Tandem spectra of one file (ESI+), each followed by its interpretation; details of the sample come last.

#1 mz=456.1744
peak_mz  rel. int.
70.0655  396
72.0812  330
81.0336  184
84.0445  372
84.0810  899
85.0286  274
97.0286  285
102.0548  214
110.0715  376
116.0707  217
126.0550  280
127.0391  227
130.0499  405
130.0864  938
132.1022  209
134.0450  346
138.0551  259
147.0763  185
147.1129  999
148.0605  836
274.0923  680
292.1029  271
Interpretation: By mass alone: 130.0499 C5H8NO3+, 116.0707 C5H10NO2+, 102.0548 C4H8NO2+, 85.0286 C4H5O2+, 84.0810 C5H10N+, 84.0445 C4H6NO+, 72.0812 C4H10N+, 70.0655 C4H8N+. Commonly read as 84.0810 (lysine or pipecolate immonium), 84.0445 (glutamate or glutamine fragment), 70.0655 (proline immonium), though other structures fit. Observed at 0.3 min.

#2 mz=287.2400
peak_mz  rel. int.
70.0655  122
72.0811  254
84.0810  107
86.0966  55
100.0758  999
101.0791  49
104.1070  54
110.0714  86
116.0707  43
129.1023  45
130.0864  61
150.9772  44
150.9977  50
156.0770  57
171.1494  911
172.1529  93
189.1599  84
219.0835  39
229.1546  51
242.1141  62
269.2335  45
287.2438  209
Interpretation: By mass alone: 104.1070 C5H14NO+, 86.0966 C5H12N+, 84.0810 C5H10N+, 72.0811 C4H10N+, 70.0655 C4H8N+. Observed at 0.3 min.

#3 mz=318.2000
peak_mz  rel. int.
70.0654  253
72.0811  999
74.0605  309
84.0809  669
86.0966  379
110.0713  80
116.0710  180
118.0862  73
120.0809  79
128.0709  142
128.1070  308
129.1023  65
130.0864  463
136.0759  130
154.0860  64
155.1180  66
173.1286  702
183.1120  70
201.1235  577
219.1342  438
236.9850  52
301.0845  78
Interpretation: Best ion formula, uncertain: C14H28N3O5+. This scan alone may not settle the call. Observed at 1.4 min.
Fragment ions: 219.1342 C9H19N2O4+ (loss of C5H9NO); 201.1235 C9H17N2O3+; 183.1120 C9H15N2O2+; 173.1286 C8H17N2O2+; 155.1180 C8H15N2O+; 154.0860 C8H12NO2+; 136.0759 C8H10NO+; 130.0864 C6H12NO2+; 129.1023 C6H13N2O+; 128.1070 C7H14NO+; 128.0709 C6H10NO2+; 120.0809 C8H10N+; 118.0862 C5H12NO2+; 116.0710 C5H10NO2+; 110.0713 C5H8N3+; 86.0966 C5H12N+; 84.0809 C5H10N+; 74.0605 C3H8NO+; 72.0811 C4H10N+; 70.0654 C4H8N+
Structure candidates for C14H27N3O5 [M+H]+, most likely first: Val-Thr-Val, CC(C)C(N)C(=O)NC(C(=O)NC(C(=O)O)C(C)C)C(C)O, p=14%; something else, p=86%

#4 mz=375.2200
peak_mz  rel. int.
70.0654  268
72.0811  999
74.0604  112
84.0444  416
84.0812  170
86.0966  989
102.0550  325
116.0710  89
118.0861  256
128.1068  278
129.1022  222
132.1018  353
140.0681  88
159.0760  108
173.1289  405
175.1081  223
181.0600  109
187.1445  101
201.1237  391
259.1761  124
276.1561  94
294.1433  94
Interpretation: Ion C16H31N4O6+, likely [M+H]+ of C16H30N4O6; structure open. Observed at 1.0 min.
Fragment ions: 294.1433 C14H20N3O4+ (loss of C2H11NO2); 276.1561 C11H22N3O5+ (loss of C5H9NO); 259.1761 C11H23N4O3+; 201.1237 C9H17N2O3+; 187.1445 C9H19N2O2+; 181.0600 C8H9N2O3+; 175.1081 C7H15N2O3+; 173.1289 C8H17N2O2+; 159.0760 C6H11N2O3+; 132.1018 C6H14NO2+; 129.1022 C6H13N2O+; 128.1068 C7H14NO+; 118.0861 C5H12NO2+; 116.0710 C5H10NO2+; 102.0550 C4H8NO2+; 86.0966 C5H12N+; 84.0812 C5H10N+; 84.0444 C4H6NO+; 74.0604 C3H8NO+; 72.0811 C4H10N+; 70.0654 C4H8N+

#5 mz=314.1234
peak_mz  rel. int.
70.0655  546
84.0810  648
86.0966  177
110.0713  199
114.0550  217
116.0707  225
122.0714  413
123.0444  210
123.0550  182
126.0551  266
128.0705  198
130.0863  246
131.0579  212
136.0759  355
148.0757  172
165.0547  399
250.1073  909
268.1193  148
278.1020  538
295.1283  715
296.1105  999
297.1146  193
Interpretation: Best ion formula, uncertain: C12H21NNaO7+. Another ion of the same compound would help confirm this. Observed at 0.4 min.
Fragment ions: 296.1105 C12H19NNaO6+ (loss of H2O); 165.0547 C9H9O3+; 148.0757 C9H10NO+; 136.0759 C8H10NO+; 130.0863 C6H12NO2+; 128.0705 C6H10NO2+; 126.0551 C6H8NO2+; 123.0444 C7H7O2+; 116.0707 C5H10NO2+; 114.0550 C5H8NO2+; 86.0966 C5H12N+; 84.0810 C5H10N+; 70.0655 C4H8N+

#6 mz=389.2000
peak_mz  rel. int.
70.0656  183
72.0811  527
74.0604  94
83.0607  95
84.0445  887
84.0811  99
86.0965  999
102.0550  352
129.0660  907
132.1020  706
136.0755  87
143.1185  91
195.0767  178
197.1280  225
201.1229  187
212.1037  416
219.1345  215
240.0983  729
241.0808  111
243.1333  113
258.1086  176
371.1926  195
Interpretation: Ion C16H29N4O7+, likely [M+H]+ of C16H28N4O7; structure open. This scan alone may not settle the call. Observed at 1.1 min.
Fragment ions: 371.1926 C16H27N4O6+ (loss of H2O); 258.1086 C10H16N3O5+; 243.1333 C11H19N2O4+; 241.0808 C10H13N2O5+; 240.0983 C10H14N3O4+; 219.1345 C9H19N2O4+; 212.1037 C9H14N3O3+; 201.1229 C9H17N2O3+; 197.1280 C10H17N2O2+; 195.0767 C9H11N2O3+; 143.1185 C7H15N2O+; 136.0755 C8H10NO+; 132.1020 C6H14NO2+; 129.0660 C5H9N2O2+; 102.0550 C4H8NO2+; 86.0965 C5H12N+; 84.0811 C5H10N+; 84.0445 C4H6NO+; 83.0607 C4H7N2+; 74.0604 C3H8NO+; 72.0811 C4H10N+; 70.0656 C4H8N+

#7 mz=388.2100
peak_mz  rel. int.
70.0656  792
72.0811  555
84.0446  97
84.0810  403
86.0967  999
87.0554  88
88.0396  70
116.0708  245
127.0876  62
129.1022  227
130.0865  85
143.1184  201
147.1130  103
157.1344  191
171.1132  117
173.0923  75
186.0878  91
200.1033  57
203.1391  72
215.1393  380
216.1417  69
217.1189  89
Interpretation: By mass alone: 157.1344 C8H17N2O+, 127.0876 C6H11N2O+, 116.0708 C5H10NO2+, 88.0396 C3H6NO2+, 87.0554 C3H7N2O+, 86.0967 C5H12N+, 84.0810 C5H10N+, 84.0446 C4H6NO+, 72.0811 C4H10N+, 70.0656 C4H8N+. Commonly read as 86.0967 (leucine or isoleucine immonium), 84.0810 (lysine or pipecolate immonium), 70.0656 (proline immonium), though other structures fit. Observed at 0.7 min.

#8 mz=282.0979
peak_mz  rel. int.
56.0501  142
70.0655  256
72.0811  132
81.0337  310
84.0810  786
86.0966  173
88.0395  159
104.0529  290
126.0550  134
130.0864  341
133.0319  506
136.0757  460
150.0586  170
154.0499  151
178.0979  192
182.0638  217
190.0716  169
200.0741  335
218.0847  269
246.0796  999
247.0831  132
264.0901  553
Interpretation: Ion C10H20NO6S+, likely [M+H]+ of C10H19NO6S; structure open. Observed at 0.4 min.
Fragment ions: 264.0901 C10H18NO5S+ (loss of H2O); 246.0796 C10H16NO4S+ (loss of 2 H2O); 218.0847 C9H16NO3S+ (loss of CH2O2 + H2O); 200.0741 C9H14NO2S+ (loss of CH6O4); 190.0716 C7H12NO5+ (loss of C3H8OS); 182.0638 C9H12NOS+; 154.0499 C7H8NO3+; 150.0586 C5H12NO2S+; 136.0757 C8H10NO+; 133.0319 C5H9O2S+; 130.0864 C6H12NO2+; 126.0550 C6H8NO2+; 104.0529 C4H10NS+; 88.0395 C3H6NO2+; 86.0966 C5H12N+; 84.0810 C5H10N+; 81.0337 C5H5O+; 72.0811 C4H10N+; 70.0655 C4H8N+; 56.0501 C3H6N+
Structure candidates for C10H19NO6S [M+H]+, most likely first: CSCCC(NCC(=O)C(O)C(O)CO)C(=O)O, p=12%; something else, p=88%

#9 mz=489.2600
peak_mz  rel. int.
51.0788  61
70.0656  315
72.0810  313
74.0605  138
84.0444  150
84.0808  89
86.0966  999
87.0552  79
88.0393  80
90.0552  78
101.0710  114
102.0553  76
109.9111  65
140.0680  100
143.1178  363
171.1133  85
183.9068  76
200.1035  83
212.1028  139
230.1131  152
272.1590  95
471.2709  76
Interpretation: By mass alone: 102.0553 C4H8NO2+, 101.0710 C4H9N2O+, 90.0552 C3H8NO2+, 88.0393 C3H6NO2+, 87.0552 C3H7N2O+, 86.0966 C5H12N+, 84.0808 C5H10N+, 84.0444 C4H6NO+, 74.0605 C3H8NO+, 72.0810 C4H10N+, 70.0656 C4H8N+. Commonly read as 86.0966 (leucine or isoleucine immonium), 84.0444 (glutamate or glutamine fragment), 70.0656 (proline immonium), though other structures fit. Observed at 1.2 min.

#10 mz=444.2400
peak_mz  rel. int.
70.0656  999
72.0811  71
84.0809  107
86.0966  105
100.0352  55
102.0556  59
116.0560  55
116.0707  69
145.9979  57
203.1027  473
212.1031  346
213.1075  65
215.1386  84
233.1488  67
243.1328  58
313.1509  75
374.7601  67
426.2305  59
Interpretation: By mass alone: 116.0707 C5H10NO2+, 102.0556 C4H8NO2+, 86.0966 C5H12N+, 84.0809 C5H10N+, 72.0811 C4H10N+, 70.0656 C4H8N+. Commonly read as 70.0656 (proline immonium), though other structures fit. Observed at 1.3 min.

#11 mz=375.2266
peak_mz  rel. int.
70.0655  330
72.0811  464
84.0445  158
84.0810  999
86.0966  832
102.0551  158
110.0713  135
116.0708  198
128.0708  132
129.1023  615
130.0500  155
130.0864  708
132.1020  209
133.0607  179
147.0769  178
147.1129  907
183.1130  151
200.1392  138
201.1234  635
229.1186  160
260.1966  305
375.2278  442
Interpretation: Ion C16H31N4O6+, likely [M+H]+ of C16H30N4O6; structure open. Observed at 0.4 min.
Fragment ions: 375.2278 C16H31N4O6+ precursor; 260.1966 C12H26N3O3+; 229.1186 C10H17N2O4+; 201.1234 C9H17N2O3+; 200.1392 C9H18N3O2+; 183.1130 C9H15N2O2+; 147.1129 C6H15N2O2+; 147.0769 C5H11N2O3+; 133.0607 C4H9N2O3+; 132.1020 C6H14NO2+; 130.0864 C6H12NO2+; 130.0500 C5H8NO3+; 129.1023 C6H13N2O+; 128.0708 C6H10NO2+; 116.0708 C5H10NO2+; 110.0713 C5H8N3+; 102.0551 C4H8NO2+; 86.0966 C5H12N+; 84.0810 C5H10N+; 84.0445 C4H6NO+; 72.0811 C4H10N+; 70.0655 C4H8N+
Structure candidates for C16H30N4O6 [M+H]+, most likely first: aspartylleucyllysine, CC(C)CC(NC(=O)C(N)CC(=O)O)C(=O)NC(CCCCN)C(=O)O, p=27%; aspartylisoleucyllysine, CCC(C)C(NC(=O)C(N)CC(=O)O)C(=O)NC(CCCCN)C(=O)O, p=6%; leucylaspartyllysine, CC(C)CC(N)C(=O)NC(CC(=O)O)C(=O)NC(CCCCN)C(=O)O, p=4%; something else, p=63%

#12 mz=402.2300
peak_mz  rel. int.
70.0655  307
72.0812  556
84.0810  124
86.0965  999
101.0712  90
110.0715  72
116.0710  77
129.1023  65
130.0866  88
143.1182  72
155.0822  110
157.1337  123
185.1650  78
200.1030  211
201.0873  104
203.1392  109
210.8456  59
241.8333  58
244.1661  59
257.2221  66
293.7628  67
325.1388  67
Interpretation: By mass alone: 116.0710 C5H10NO2+, 101.0712 C4H9N2O+, 86.0965 C5H12N+, 84.0810 C5H10N+, 72.0812 C4H10N+, 70.0655 C4H8N+. Commonly read as 86.0965 (leucine or isoleucine immonium), 70.0655 (proline immonium), though other structures fit. Observed at 1.1 min.

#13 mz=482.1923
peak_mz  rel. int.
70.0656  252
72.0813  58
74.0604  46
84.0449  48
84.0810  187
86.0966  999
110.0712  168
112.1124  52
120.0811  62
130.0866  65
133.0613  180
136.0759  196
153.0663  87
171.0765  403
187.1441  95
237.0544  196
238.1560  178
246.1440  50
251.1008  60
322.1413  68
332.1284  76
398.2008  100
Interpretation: By mass alone: 120.0811 C8H10N+, 112.1124 C7H14N+, 86.0966 C5H12N+, 84.0810 C5H10N+, 72.0813 C4H10N+, 70.0656 C4H8N+. Commonly read as 86.0966 (leucine or isoleucine immonium), 84.0810 (lysine or pipecolate immonium), 70.0656 (proline immonium), though other structures fit. Observed at 0.6 min.

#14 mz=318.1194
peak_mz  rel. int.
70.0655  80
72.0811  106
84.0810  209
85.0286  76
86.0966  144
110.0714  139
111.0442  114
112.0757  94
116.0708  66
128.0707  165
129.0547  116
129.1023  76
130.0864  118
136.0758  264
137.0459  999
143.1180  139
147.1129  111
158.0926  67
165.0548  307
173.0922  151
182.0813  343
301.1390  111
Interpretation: By mass alone: 116.0708 C5H10NO2+, 86.0966 C5H12N+, 85.0286 C4H5O2+, 84.0810 C5H10N+, 72.0811 C4H10N+, 70.0655 C4H8N+. Commonly read as 84.0810 (lysine or pipecolate immonium), though other structures fit. Observed at 0.4 min.

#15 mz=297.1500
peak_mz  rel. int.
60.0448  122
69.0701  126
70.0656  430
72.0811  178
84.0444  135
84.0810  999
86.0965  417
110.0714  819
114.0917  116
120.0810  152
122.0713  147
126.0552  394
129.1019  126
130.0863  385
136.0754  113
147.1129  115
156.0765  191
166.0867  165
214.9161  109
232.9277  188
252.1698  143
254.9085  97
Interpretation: By mass alone: 120.0810 C8H10N+, 86.0965 C5H12N+, 84.0810 C5H10N+, 84.0444 C4H6NO+, 72.0811 C4H10N+, 70.0656 C4H8N+, 69.0701 C5H9+, 60.0448 C2H6NO+. Commonly read as 120.0810 (phenylalanine immonium), 86.0965 (leucine or isoleucine immonium), 84.0810 (lysine or pipecolate immonium), though other structures fit. Observed at 0.9 min.

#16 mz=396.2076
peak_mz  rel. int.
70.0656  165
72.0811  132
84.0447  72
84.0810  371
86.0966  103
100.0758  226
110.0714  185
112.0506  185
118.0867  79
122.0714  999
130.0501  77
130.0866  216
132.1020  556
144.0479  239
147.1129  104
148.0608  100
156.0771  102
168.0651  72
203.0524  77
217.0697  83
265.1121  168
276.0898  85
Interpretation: By mass alone: 130.0501 C5H8NO3+, 118.0867 C5H12NO2+, 86.0966 C5H12N+, 84.0810 C5H10N+, 84.0447 C4H6NO+, 72.0811 C4H10N+, 70.0656 C4H8N+. Commonly read as 84.0810 (lysine or pipecolate immonium), 70.0656 (proline immonium), though other structures fit. Observed at 0.3 min.

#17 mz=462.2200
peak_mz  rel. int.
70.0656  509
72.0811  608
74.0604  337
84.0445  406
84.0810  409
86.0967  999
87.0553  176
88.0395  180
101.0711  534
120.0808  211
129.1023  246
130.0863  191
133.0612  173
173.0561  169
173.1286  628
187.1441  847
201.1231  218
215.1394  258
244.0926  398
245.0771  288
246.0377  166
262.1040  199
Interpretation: Best ion formula, uncertain: C18H32N5O9+. Observed at 0.5 min.
Fragment ions: 262.1040 C9H16N3O6+; 245.0771 C9H13N2O6+; 244.0926 C9H14N3O5+; 215.1394 C10H19N2O3+; 201.1231 C9H17N2O3+; 187.1441 C9H19N2O2+; 173.1286 C8H17N2O2+; 173.0561 C6H9N2O4+; 133.0612 C4H9N2O3+; 130.0863 C6H12NO2+; 129.1023 C6H13N2O+; 120.0808 C8H10N+; 101.0711 C4H9N2O+; 88.0395 C3H6NO2+; 87.0553 C3H7N2O+; 86.0967 C5H12N+; 84.0810 C5H10N+; 84.0445 C4H6NO+; 74.0604 C3H8NO+; 72.0811 C4H10N+; 70.0656 C4H8N+

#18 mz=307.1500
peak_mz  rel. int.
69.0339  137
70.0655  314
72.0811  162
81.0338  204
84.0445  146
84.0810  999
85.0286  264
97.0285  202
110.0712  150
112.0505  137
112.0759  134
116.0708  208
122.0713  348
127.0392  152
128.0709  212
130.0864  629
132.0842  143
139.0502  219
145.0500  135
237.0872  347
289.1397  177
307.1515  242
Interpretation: Ion C12H23N2O7+, likely [M+H]+ of C12H22N2O7; structure open. This scan alone may not settle the call. Observed at 0.3 min.
Fragment ions: 307.1515 C12H23N2O7+ precursor; 289.1397 C12H21N2O6+ (loss of H2O); 237.0872 C11H13N2O4+ (loss of CH10O3); 145.0500 C6H9O4+; 139.0502 C6H7N2O2+; 130.0864 C6H12NO2+; 128.0709 C6H10NO2+; 127.0392 C6H7O3+; 116.0708 C5H10NO2+; 112.0759 C6H10NO+; 97.0285 C5H5O2+; 85.0286 C4H5O2+; 84.0810 C5H10N+; 84.0445 C4H6NO+; 81.0338 C5H5O+; 72.0811 C4H10N+; 70.0655 C4H8N+; 69.0339 C4H5O+

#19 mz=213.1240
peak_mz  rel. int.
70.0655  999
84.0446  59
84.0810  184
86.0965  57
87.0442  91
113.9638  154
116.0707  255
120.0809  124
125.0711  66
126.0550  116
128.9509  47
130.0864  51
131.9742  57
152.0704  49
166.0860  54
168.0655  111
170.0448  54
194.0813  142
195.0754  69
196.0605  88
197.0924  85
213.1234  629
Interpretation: Ion C10H17N2O3+, likely [M+H]+ of C10H16N2O3; structure open. This scan alone may not settle the call. Observed at 0.4 min.
Fragment ions: 213.1234 C10H17N2O3+ precursor; 197.0924 C9H13N2O3+ (loss of CH4); 168.0655 C8H10NO3+ (loss of C2H7N); 166.0860 C9H12NO2+ (loss of CH5NO); 152.0704 C8H10NO2+ (loss of C2H7NO); 130.0864 C6H12NO2+ (loss of C4H5NO); 126.0550 C6H8NO2+ (loss of C4H9NO); 125.0711 C6H9N2O+ (loss of C4H8O2); 120.0809 C8H10N+ (loss of C2H7NO3); 116.0707 C5H10NO2+ (loss of C5H7NO); 87.0442 C4H7O2+; 86.0965 C5H12N+; 84.0810 C5H10N+; 84.0446 C4H6NO+; 70.0655 C4H8N+

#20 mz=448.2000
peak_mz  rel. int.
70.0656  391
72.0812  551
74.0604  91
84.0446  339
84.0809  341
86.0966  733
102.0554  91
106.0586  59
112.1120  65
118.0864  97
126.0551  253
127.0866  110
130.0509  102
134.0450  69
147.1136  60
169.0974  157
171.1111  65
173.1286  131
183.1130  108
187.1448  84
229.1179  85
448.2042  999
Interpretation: By mass alone: 118.0864 C5H12NO2+, 112.1120 C7H14N+, 102.0554 C4H8NO2+, 86.0966 C5H12N+, 84.0809 C5H10N+, 84.0446 C4H6NO+, 74.0604 C3H8NO+, 72.0812 C4H10N+, 70.0656 C4H8N+. Commonly read as 86.0966 (leucine or isoleucine immonium), 84.0809 (lysine or pipecolate immonium), 84.0446 (glutamate or glutamine fragment), though other structures fit. Observed at 0.6 min.

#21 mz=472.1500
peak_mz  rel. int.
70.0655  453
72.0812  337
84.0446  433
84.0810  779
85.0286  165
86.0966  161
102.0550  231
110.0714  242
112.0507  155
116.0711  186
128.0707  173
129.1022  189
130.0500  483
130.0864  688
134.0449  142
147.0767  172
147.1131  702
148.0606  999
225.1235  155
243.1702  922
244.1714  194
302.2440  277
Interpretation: By mass alone: 130.0500 C5H8NO3+, 116.0711 C5H10NO2+, 102.0550 C4H8NO2+, 86.0966 C5H12N+, 85.0286 C4H5O2+, 84.0810 C5H10N+, 84.0446 C4H6NO+, 72.0812 C4H10N+, 70.0655 C4H8N+. Commonly read as 86.0966 (leucine or isoleucine immonium), 84.0810 (lysine or pipecolate immonium), 84.0446 (glutamate or glutamine fragment), though other structures fit. Observed at 0.3 min.

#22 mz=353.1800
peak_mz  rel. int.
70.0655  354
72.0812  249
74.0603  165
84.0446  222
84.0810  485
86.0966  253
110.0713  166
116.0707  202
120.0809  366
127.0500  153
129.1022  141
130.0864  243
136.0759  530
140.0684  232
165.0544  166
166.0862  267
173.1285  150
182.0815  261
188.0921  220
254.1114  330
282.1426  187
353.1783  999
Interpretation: By mass alone: 120.0809 C8H10N+, 116.0707 C5H10NO2+, 86.0966 C5H12N+, 84.0810 C5H10N+, 84.0446 C4H6NO+, 74.0603 C3H8NO+, 72.0812 C4H10N+, 70.0655 C4H8N+. Commonly read as 120.0809 (phenylalanine immonium), 86.0966 (leucine or isoleucine immonium), 84.0810 (lysine or pipecolate immonium), though other structures fit. Ranked ion formulas (unconfirmed): C16H25N4O5+ (90% of fragment height). Observed at 0.5 min.

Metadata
Source: Mus musculus
Mass spectrometer: Q Exactive
Preparation in this study: Fecal samples extracted and analysed by C18 reversed-phase UHPLC on a Thermo Q Exactive, positive-mode LC-MS/MS.
Method: C18 RP UHPLC, Q Exactive, positive mode
Strain: C57BL/6N
Time: day 4 of sleep disruption
Treatment: sleep disruption
Material: feces
Medium: regular chow diet
Latitude and longitude as deposited: 42.06 N, 87.67 W
Study: ONR MouseStudy
